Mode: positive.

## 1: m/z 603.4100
277.216 100 C18H29O2+
133.085 81
603.412 74 precursor
147.083 45
491.282 35 C24H43O10+
121.058 33
89.058 30 C4H9O2+
321.243 30 C20H33O3+
233.199 29
177.112 28
-> Best ion formula, uncertain: C32H59O10+. A better scan would help confirm this. Eluted at 559 s.
Possible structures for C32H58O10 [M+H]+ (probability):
- Igepal CA, CC(C)(C)CC(C)(C)c1ccc(OCCOCCOCCOCCOCCOCCOCCOCCOCCO)cc1 (13%)
- CCCCCCCCc1ccc(OCCOCCOCCOCCOCCOCCOCCOCCOCCO)cc1 (7%)
- CCCCCCCCCCc1ccc(OC(O)COCCOCCOCCOCCOCCOCCOCCO)cc1 (3%)
- something else (77%)

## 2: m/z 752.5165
752.518 100 precursor
735.488 12 C38H71O13+ (loss of NH3)
233.191 9
277.217 8 C18H29O2+
736.498 6
89.055 5
133.082 4
177.107 3
131.069 2 C6H11O3+
121.062 2
-> Likely formula C38H70O13 ([M+NH4]+, ion C38H74NO13+). Eluted at 560 s.
Possible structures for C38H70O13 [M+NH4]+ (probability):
- CC(C)(C)CC(C)(C)c1ccc(OCCOCCOCCOCCOCCOCCOCCOCCOCCOCCOCCOCCO)cc1 (51%)
- CCCCCCCCc1ccc(OCCOCCOCCOCCOCCOCCOCCOCCOCCOCCOCCOCCO)cc1 (15%)
- something else (34%)

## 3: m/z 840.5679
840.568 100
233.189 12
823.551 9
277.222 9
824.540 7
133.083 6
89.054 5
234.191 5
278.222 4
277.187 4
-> Best ion formula, uncertain: C42H82NO15+. A better scan would help confirm this. Eluted at 564 s.

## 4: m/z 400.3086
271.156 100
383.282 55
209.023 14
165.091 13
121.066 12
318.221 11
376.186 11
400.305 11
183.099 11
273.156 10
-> The ion is C22H42NO5+. A better scan would help confirm this. Eluted at 569 s.

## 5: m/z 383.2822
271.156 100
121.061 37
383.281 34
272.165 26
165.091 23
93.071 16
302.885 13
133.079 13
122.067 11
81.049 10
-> The ion is C22H39O5+. A better scan would help confirm this. Eluted at 576 s.

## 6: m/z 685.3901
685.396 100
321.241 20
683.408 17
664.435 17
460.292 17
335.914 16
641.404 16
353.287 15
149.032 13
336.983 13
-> The ion is C34H62KO11+. This ion alone may not settle the call. Eluted at 583 s.

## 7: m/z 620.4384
620.438 100 precursor
603.413 25 C32H59O10+ (loss of NH3)
277.218 9
233.190 7
604.417 7
133.083 6
89.056 4
605.420 3
121.062 3
177.113 3
-> Tentatively Igepal CA, CC(C)(C)CC(C)(C)c1ccc(OCCOCCOCCOCCOCCOCCOCCOCCOCCO)cc1 (C32H58O10, [M+NH4]+). Likely class: Benzene and substituted derivatives. Eluted at 583 s.
Possible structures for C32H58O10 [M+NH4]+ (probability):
- Igepal CA, CC(C)(C)CC(C)(C)c1ccc(OCCOCCOCCOCCOCCOCCOCCOCCOCCO)cc1 (58%)
- CCCCCCCCc1ccc(OCCOCCOCCOCCOCCOCCOCCOCCOCCO)cc1 (13%)
- something else (29%)

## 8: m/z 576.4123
576.412 100 precursor
559.384 38 C30H55O9+ (loss of NH3)
560.388 15
447.257 9 C22H39O9+
277.216 8 C18H29O2+
133.084 7
233.191 7
89.056 6
121.064 4
165.090 3 C10H13O2+
-> Likely Anapoe-X-114, CC(C)(C)CC(C)(C)c1ccc(OCCOCCOCCOCCOCCOCCOCCOCCO)cc1 (C30H54O9, [M+NH4]+). Likely class: Benzene and substituted derivatives. Eluted at 589 s.
Possible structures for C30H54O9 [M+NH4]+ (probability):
- Anapoe-X-114, CC(C)(C)CC(C)(C)c1ccc(OCCOCCOCCOCCOCCOCCOCCOCCO)cc1 (74%)
- CCCCCCCCc1ccc(OCCOCCOCCOCCOCCOCCOCCOCCO)cc1 (4%)
- something else (22%)

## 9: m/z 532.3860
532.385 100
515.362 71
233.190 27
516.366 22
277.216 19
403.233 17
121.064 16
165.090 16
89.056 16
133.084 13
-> The ion is C28H54NO8+. Eluted at 589 s.

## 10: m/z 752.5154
752.516 100 precursor
133.084 21
735.491 16 C38H71O13+ (loss of NH3)
233.191 15
277.218 10
177.110 7
89.057 6
209.116 6 C12H17O3+
234.194 4
735.546 4
-> Best ion formula, uncertain: C38H74NO13+. Eluted at 591 s.
Possible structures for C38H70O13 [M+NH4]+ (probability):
- CC(C)(C)CC(C)(C)c1ccc(OCCOCCOCCOCCOCCOCCOCCOCCOCCOCCOCCOCCO)cc1 (11%)
- CCCCCCCCc1ccc(OCCOCCOCCOCCOCCOCCOCCOCCOCCOCCOCCOCCO)cc1 (7%)
- something else (82%)

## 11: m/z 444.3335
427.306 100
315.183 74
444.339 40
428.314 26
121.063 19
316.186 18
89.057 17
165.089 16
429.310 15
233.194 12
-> Likely CC(C)(C)CC(C)(C)c1ccc(OCCOCCOCCOCCOCCO)cc1 (C24H42O6, [M+NH4]+). Eluted at 591 s.

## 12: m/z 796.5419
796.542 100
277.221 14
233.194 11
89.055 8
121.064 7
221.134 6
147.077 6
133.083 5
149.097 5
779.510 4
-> Best ion formula, uncertain: C40H78NO14+. Eluted at 593 s.

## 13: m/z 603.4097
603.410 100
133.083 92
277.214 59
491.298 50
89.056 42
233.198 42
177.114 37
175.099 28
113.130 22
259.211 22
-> Best ion formula, uncertain: C32H59O10+. A better scan would help confirm this. Much of the strong signal is not assigned to this ion. Eluted at 594 s.

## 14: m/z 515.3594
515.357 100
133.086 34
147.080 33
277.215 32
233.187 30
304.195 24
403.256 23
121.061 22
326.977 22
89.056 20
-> Best ion formula, uncertain: C28H51O8+. A better scan would help confirm this. Much of the strong signal is not assigned to this ion. Eluted at 595 s.

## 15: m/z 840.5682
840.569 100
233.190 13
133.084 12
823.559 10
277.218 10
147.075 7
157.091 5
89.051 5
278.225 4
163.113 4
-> Best ion formula, uncertain: C42H82NO15+. The call may need more than this one scan. Eluted at 596 s.

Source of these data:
Organism or sample type: Citrus sinensis
MS platform: maXis 4G
Run details: extract: ethanol (100%); material: leaf
Project: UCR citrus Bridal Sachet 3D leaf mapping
Tags: citrus, orange, HLB, greening, leaf
MassIVE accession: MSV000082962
